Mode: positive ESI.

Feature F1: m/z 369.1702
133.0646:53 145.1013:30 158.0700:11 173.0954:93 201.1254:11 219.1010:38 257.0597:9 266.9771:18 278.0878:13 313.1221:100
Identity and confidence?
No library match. No confident formula. Fragments with one fitting formula: 145.1013 C11H13+. It comes off at 56 s.

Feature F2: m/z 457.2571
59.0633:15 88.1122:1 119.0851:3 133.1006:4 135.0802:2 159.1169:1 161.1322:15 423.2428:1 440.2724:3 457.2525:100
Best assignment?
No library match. No confident formula. Fragments with one fitting formula: 161.1322 C12H17+, 133.1006 C10H13+, 119.0851 C9H11+. It comes off at 57 s.

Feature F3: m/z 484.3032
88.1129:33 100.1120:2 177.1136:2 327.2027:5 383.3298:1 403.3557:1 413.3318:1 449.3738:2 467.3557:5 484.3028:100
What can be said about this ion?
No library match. No confident formula. Fragments with one fitting formula: 100.1120 C6H14N+, 88.1129 C5H14N+. It comes off at 59 s.

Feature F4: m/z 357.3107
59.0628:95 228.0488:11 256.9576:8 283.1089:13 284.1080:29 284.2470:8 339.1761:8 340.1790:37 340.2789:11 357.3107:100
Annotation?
Tentative composition C20H41N2O3+. This ion alone may not settle the call. It comes off at 61 s.

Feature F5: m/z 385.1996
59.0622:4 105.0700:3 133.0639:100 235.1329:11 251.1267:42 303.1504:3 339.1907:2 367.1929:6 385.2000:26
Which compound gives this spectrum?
Ion C23H29O5+, likely [M+H]+ of C23H28O5; structure open. It comes off at 61 s.

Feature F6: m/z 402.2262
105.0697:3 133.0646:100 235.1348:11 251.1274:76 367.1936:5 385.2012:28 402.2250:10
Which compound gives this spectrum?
Tentative composition C23H32NO5+. It comes off at 62 s.

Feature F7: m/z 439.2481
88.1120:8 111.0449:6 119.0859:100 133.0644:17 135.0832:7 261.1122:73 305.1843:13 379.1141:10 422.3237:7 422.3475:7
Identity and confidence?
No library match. No confident formula. Fragments with one fitting formula: 119.0859 C9H11+, 111.0449 C6H7O2+, 88.1120 C5H14N+. It comes off at 62 s.

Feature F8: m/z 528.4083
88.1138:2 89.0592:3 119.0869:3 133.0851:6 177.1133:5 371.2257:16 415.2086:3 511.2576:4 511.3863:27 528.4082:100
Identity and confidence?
[M+NH4]+ of C26H54O9; a weak lead is CCCCCCCCCCOCCOCCOCCOCCOCCOCCOCCOCCO or something close to it. Class: Organooxygen compounds. It comes off at 62 s.
Chance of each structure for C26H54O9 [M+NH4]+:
0.53 CCCCCCCCCCOCCOCCOCCOCCOCCOCCOCCOCCO
0.04 CC(C)CCCCCCCOCCOCCOCCOCCOCCOCCOCCOCCO
0.04 CCCCCC(CCC)COCCOCCOCCOCCOCCOCCOCCOCCO
0.39 not listed

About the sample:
Source: Mus musculus
This injection: material: plasma; treatment: high-fat diet plus streptozotocin, diet reversed to control; strain: C57BL/6; time: 24 weeks of age
Data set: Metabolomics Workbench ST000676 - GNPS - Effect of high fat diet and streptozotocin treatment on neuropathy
